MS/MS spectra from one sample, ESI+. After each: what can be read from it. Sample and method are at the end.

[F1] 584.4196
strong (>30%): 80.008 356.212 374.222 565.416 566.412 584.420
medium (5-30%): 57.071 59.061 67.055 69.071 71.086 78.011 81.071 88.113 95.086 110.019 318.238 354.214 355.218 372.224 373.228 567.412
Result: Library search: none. Formula: undetermined. Losses from the precursor: H2O to 566.412. By mass alone: 95.086 C7H11+, 88.113 C5H14N+, 81.071 C6H9+, 71.086 C5H11+, 69.071 C5H9+, 67.055 C5H7+, 59.061 C2H7N2+, 57.071 C4H9+. Elutes at 8.0 min.

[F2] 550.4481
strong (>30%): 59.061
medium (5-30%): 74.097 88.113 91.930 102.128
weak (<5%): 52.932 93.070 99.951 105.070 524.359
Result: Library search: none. Formula: undetermined. By mass alone: 102.128 C6H16N+, 88.113 C5H14N+, 74.097 C4H12N+, 59.061 C2H7N2+. Elutes at 2.7 min.

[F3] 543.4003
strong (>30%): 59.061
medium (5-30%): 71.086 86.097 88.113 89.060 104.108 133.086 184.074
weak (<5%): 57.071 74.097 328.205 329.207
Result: Ion formula probably C29H55N2O7+. Another ion of the same compound would help confirm this. Confidence 0.86. Elutes at 2.2 min.
Peak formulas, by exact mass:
104.108: C5H14NO+
88.113: C5H14N+
86.097: C5H12N+
71.086: C5H11+
59.061: C2H7N2+

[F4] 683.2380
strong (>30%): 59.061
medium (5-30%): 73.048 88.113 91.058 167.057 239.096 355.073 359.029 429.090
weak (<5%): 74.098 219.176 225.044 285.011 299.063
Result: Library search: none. Formula: undetermined. By mass alone: 88.113 C5H14N+, 59.061 C2H7N2+. Elutes at 4.6 min.

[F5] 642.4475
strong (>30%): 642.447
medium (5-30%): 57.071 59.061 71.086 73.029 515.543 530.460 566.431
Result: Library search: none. Tentative formulas, best first: C37H60N3O6+, score 0.11. By mass alone: 73.029 C3H5O2+, 71.086 C5H11+, 59.061 C2H7N2+, 57.071 C4H9+. Elutes at 6.5 min.

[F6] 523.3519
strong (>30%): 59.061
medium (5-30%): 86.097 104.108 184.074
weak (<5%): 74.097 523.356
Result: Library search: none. Tentative formulas, best first: C25H52N2O7P+, score 0.20. By mass alone: 104.108 C5H14NO+, 86.097 C5H12N+, 59.061 C2H7N2+. Elutes at 2.6 min.

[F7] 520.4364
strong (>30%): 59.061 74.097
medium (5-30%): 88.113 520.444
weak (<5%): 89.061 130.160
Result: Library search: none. Formula: undetermined. By mass alone: 88.113 C5H14N+, 74.097 C4H12N+, 59.061 C2H7N2+. Elutes at 6.4 min.

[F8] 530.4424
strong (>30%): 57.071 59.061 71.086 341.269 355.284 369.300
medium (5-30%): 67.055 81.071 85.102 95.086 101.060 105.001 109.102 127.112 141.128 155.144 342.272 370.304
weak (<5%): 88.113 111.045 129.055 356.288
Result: Ion formula C30H60NO6+; adduct and structure open. Likely class: Glycerolipids. Confidence 1.00. Elutes at 6.5 min.
Peak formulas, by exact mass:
369.300: C22H41O4+
341.269: C20H37O4+
155.144: C10H19O+
141.128: C9H17O+
129.055: C6H9O3+
127.112: C8H15O+
111.045: C6H7O2+
109.102: C8H13+
101.060: C5H9O2+
95.086: C7H11+
85.102: C6H13+
81.071: C6H9+
71.086: C5H11+
67.055: C5H7+
57.071: C4H9+

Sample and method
Organism: Homo sapiens
This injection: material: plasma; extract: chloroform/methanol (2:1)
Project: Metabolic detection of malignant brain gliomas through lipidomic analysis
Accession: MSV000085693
